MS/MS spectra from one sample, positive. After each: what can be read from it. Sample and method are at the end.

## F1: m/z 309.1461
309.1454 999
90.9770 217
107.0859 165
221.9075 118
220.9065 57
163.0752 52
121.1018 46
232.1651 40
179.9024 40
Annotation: Small ions: 121.1018 C9H13+, 107.0859 C8H11+. Retention 374 s.

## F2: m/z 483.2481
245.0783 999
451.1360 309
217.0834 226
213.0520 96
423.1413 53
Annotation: Ion formula probably C23H41NaO7P+. This ion alone may not settle the call. Retention 320 s.

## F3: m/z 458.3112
249.0789 999
81.0705 852 C6H9+
123.1171 560 C9H15+
95.0860 418 C7H11+
81.0341 254 C5H5O+
169.1225 242 C10H17O2+
93.0704 233 C7H9+
121.1014 209 C9H13+
107.0858 199 C8H11+
85.0291 188 C4H5O2+
119.0859 177 C9H11+
97.0288 160 C5H5O2+
135.1170 158 C10H15+
133.1014 157 C10H13+
109.1016 155 C8H13+
147.1169 150 C11H15+
145.1010 149 C11H13+
109.0286 149 C6H5O2+
Annotation: Likely formula C24H40O7 ([M+NH4]+, ion C24H44NO7+). Retention 354 s.

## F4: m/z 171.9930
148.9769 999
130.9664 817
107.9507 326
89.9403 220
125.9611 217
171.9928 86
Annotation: Likely inorganic or metal-containing ion. Retention 362 s.

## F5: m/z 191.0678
159.0440 999 C10H7O2+
191.0701 949 precursor
131.0491 153 C9H7O+
119.0856 91 C9H11+
108.9044 66
95.0494 49 C6H7O+
103.0546 47 C8H7+
149.9308 40
79.0549 35
135.0807 35
91.0550 35
149.0598 31
Annotation: Likely formula C11H10O3 ([M+H]+, ion C11H11O3+). Retention 564 s.

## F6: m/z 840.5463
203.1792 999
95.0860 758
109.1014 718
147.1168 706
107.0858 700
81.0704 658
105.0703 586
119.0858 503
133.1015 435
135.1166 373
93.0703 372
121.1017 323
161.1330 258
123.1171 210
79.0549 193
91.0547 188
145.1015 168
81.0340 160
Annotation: Small ions: 161.1330 C12H17+, 147.1168 C11H15+, 145.1015 C11H13+, 135.1166 C10H15+, 133.1015 C10H13+, 123.1171 C9H15+, 121.1017 C9H13+, 119.0858 C9H11+, 109.1014 C8H13+, 107.0858 C8H11+, 105.0703 C8H9+, 95.0860 C7H11+, 93.0703 C7H9+, 91.0547 C7H7+, 81.0704 C6H9+, 81.0340 C5H5O+, 79.0549 C6H7+. Possible markers: 91.0547 (benzyl or tropylium). Retention 429 s.

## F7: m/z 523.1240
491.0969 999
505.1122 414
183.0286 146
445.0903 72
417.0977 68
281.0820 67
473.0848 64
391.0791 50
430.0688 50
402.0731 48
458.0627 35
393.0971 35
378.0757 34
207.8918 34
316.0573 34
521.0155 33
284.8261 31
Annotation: No confident match or formula. Retention 280 s.

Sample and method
Source: Stachytarpheta cayennensis
Acquired on: Q Exactive
Latitude and longitude as deposited: 21.64 N, 158.06 W
Material: plant
Method: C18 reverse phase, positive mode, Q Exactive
Extract: methanol-water (4:1)
Study: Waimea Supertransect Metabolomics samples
